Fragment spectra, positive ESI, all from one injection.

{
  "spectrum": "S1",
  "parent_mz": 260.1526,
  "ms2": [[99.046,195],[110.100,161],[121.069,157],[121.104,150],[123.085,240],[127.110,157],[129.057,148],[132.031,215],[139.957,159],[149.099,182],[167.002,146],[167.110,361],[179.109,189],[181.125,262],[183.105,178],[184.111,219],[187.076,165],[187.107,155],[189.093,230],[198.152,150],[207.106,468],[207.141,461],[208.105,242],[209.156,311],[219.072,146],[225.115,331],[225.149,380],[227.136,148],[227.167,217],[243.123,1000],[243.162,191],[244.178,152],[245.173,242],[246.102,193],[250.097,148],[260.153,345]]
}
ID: Tentative composition C12H22NO5+. This scan alone may not settle the call. Observed at 2.7 min.

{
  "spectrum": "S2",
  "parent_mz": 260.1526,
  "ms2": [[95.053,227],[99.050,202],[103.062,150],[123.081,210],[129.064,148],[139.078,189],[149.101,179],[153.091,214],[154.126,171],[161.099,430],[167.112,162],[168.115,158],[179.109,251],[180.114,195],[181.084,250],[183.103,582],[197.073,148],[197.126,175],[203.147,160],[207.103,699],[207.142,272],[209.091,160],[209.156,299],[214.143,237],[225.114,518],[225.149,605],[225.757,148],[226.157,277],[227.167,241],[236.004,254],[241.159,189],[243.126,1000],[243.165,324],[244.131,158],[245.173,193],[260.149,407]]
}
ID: Tentative composition C12H22NO5+. Observed at 2.8 min.

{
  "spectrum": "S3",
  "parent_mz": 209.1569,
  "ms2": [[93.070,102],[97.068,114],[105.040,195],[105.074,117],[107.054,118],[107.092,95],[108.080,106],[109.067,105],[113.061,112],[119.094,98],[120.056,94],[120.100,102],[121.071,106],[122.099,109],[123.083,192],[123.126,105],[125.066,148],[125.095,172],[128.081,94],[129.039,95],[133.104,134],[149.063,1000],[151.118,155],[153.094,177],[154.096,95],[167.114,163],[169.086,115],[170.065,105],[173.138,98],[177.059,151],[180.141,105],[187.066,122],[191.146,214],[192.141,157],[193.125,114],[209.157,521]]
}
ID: Ion formula C13H21O2+; adduct and structure open. This scan alone may not settle the call. Some main peaks are unassigned, so the spectrum may be mixed. Observed at 2.8 min.

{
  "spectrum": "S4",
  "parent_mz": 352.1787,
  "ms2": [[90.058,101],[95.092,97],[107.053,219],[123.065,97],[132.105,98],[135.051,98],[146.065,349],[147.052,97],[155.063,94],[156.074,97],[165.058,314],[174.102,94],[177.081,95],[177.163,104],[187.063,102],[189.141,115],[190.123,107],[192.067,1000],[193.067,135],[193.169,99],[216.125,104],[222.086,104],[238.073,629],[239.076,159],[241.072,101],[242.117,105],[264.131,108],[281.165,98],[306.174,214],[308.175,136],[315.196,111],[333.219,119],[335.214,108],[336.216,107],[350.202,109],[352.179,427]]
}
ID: Losses from the precursor: CH2O2 to 306.174, C6H10O5 to 190.123. Observed at 2.8 min.

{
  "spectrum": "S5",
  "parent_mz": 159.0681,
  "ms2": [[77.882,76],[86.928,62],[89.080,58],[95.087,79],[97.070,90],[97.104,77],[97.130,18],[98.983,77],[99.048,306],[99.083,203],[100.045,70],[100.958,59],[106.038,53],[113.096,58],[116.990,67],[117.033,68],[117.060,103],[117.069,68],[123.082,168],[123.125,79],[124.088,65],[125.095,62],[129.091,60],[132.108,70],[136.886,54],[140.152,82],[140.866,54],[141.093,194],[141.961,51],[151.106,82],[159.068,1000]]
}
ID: Losses from the precursor: C2H4O2 to 99.048. Small ions: 99.083 C6H11O+, 95.087 C7H11+. Observed at 2.8 min.

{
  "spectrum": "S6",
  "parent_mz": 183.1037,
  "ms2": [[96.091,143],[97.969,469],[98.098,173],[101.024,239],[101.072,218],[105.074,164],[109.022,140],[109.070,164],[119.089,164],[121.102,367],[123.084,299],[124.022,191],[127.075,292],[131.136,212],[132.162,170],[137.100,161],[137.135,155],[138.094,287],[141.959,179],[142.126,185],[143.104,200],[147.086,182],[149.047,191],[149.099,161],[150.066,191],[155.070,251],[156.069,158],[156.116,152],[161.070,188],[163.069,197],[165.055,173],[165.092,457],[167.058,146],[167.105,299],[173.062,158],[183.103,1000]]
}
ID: Tentative composition C10H15O3+. Observed at 2.8 min.

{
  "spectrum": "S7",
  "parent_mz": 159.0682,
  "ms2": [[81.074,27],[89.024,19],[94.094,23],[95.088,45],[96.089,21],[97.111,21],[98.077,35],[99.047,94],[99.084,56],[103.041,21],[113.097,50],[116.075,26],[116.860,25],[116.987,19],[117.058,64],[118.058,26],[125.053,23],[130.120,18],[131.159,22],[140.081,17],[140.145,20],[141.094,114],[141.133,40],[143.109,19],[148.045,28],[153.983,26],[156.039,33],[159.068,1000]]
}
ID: Losses from the precursor: C2H2O to 117.058, C2H4O2 to 99.047. Observed at 2.8 min.

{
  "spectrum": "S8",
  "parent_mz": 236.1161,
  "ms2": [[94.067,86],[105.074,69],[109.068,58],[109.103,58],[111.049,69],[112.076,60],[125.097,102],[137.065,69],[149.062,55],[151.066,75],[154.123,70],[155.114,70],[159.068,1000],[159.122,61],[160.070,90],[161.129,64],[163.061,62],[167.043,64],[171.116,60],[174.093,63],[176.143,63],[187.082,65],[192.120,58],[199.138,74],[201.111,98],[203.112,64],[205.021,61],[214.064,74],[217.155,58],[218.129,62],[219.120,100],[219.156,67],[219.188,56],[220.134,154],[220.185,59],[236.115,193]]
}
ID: Small ions: 94.067 C6H8N+. Observed at 2.8 min.

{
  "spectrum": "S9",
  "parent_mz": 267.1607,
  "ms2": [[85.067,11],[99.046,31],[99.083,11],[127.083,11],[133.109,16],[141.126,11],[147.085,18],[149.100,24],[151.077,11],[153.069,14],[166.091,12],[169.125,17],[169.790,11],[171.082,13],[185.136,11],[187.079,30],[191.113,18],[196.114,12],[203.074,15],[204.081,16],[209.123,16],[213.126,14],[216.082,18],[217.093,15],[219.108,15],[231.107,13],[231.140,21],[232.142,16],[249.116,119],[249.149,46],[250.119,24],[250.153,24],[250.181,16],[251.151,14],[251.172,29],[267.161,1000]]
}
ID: Tentative composition C15H23O4+. Observed at 2.9 min.

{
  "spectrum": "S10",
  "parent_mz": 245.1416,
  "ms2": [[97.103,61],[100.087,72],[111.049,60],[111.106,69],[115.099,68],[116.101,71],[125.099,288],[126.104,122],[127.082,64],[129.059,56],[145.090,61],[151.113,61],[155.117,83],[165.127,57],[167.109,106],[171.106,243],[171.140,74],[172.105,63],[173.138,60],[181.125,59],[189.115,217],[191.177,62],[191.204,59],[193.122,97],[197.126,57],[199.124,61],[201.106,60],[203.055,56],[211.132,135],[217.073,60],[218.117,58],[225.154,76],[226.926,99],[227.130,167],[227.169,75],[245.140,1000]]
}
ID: Tentative composition C12H21O5+. This scan alone may not settle the call. Observed at 2.9 min.

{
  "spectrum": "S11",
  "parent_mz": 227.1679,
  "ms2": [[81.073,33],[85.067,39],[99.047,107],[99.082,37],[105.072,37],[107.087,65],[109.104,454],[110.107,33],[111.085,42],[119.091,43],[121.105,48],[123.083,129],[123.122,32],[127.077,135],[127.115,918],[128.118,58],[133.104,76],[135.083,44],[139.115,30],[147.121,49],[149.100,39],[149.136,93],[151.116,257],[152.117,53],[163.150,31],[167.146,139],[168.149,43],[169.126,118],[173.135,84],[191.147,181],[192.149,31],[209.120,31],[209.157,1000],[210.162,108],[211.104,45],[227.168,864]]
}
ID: Ion formula C13H23O3+; adduct and structure open. This scan alone may not settle the call. Observed at 2.9 min.

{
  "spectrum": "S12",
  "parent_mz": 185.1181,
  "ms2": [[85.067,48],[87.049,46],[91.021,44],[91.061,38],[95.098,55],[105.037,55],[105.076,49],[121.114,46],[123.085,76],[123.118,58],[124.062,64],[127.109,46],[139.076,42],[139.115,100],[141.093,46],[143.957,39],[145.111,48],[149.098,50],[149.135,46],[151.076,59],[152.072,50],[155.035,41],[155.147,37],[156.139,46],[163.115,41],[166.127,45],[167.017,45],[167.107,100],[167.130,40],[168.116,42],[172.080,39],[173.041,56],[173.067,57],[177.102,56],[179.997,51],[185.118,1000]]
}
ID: Tentative composition C10H17O3+. Observed at 2.9 min.

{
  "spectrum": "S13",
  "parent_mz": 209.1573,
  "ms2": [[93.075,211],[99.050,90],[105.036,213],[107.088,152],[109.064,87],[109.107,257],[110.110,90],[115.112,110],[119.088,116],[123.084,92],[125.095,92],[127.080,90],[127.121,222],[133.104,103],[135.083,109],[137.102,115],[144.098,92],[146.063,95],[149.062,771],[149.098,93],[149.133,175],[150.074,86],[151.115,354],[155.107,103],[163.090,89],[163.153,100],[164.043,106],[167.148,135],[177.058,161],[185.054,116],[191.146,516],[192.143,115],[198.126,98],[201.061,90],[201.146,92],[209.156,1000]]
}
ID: Tentative composition C13H21O2+. This scan alone may not settle the call. Observed at 2.9 min.

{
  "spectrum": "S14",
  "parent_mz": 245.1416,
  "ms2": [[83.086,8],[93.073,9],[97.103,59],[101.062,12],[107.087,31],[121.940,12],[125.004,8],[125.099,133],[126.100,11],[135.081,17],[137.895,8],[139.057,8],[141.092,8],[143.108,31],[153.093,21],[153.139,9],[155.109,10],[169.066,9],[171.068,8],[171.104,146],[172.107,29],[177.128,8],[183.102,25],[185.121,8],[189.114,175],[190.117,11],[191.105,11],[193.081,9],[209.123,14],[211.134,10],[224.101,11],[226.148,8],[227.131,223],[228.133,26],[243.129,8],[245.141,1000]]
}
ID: Ion formula C12H21O5+; adduct and structure open. Confidence 0.96. Observed at 3.0 min.
Peak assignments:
m/z 97.103 C7H13+
m/z 101.062 C5H9O2+
m/z 107.087 C8H11+
m/z 125.099 C8H13O+
m/z 135.081 C9H11O+
m/z 143.108 C8H15O2+
m/z 153.093 C9H13O2+ (C3H8O3 lost)
m/z 155.109 C9H15O2+ (C3H6O3 lost)
m/z 171.104 C9H15O3+ (C3H6O2 lost)
m/z 183.102 C10H15O3+ (C2H6O2 lost)
m/z 189.114 C9H17O4+ (C3H4O lost)
m/z 227.131 C12H19O4+ (H2O lost)
m/z 245.141 C12H21O5+ precursor

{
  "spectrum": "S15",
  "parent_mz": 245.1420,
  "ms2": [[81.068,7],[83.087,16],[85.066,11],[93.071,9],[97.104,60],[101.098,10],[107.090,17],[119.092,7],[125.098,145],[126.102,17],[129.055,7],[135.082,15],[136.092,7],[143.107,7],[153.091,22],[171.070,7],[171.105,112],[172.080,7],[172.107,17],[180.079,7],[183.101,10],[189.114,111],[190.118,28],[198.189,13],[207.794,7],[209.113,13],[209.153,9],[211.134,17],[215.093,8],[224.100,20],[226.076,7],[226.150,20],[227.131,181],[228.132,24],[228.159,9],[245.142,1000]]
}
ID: Ion formula C12H21O5+; adduct and structure open. Confidence 0.96. Observed at 3.0 min.
Peak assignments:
m/z 83.087 C6H11+
m/z 85.066 C5H9O+
m/z 93.071 C7H9+
m/z 101.098 C6H13O+
m/z 125.098 C8H13O+
m/z 129.055 C6H9O3+
m/z 135.082 C9H11O+
m/z 153.091 C9H13O2+ (C3H8O3 lost)
m/z 171.105 C9H15O3+ (C3H6O2 lost)
m/z 189.114 C9H17O4+ (C3H4O lost)
m/z 215.093 C10H15O5+ (C2H6 lost)
m/z 227.131 C12H19O4+ (H2O lost)
m/z 245.142 C12H21O5+ precursor

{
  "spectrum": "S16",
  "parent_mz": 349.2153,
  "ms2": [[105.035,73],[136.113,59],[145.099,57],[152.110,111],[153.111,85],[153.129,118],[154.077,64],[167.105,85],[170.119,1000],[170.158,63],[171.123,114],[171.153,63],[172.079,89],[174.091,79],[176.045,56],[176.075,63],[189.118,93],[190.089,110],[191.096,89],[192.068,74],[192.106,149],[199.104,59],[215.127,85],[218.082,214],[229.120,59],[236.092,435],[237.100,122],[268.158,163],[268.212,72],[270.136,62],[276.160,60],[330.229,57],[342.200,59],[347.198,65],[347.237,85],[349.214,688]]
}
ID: Tentative composition C19H29N2O4+. Confidence 0.54. Observed at 3.0 min.
Peak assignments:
m/z 105.035 C7H5O+
m/z 136.113 C9H14N+
m/z 145.099 C6H13N2O2+
m/z 152.110 C9H14NO+
m/z 153.129 C10H17O+
m/z 167.105 C5H15N2O4+
m/z 170.119 C9H16NO2+
m/z 172.079 C11H10NO+
m/z 174.091 C11H12NO+
m/z 190.089 C11H12NO2+
m/z 192.068 C10H10NO3+
m/z 192.106 C11H14NO2+
m/z 218.082 C12H12NO3+
m/z 229.120 C10H17N2O4+
m/z 236.092 C12H14NO4+
m/z 268.158 C14H22NO4+ (C5H7N lost)
m/z 276.160 C16H22NO3+ (C3H7NO lost)
m/z 349.214 C19H29N2O4+ precursor

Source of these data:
Sample origin: Homo sapiens
Acquired on: maXis
Preparation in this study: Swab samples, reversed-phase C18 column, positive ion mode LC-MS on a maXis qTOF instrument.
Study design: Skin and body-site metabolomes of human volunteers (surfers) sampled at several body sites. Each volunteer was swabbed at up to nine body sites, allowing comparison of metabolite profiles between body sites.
Method: C18 column, positive mode, maXis
Material: swab, mouth
Study: Surferbiome Morocco
Repository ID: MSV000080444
